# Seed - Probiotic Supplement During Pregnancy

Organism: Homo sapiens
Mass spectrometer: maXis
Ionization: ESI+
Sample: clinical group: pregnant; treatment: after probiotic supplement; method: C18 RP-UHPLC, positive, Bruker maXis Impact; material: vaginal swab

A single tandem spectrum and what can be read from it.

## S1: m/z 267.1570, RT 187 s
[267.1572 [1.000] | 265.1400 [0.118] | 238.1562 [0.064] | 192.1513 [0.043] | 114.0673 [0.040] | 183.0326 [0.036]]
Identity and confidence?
Best ion formula, uncertain: C15H23O4+. This scan alone may not settle the call.
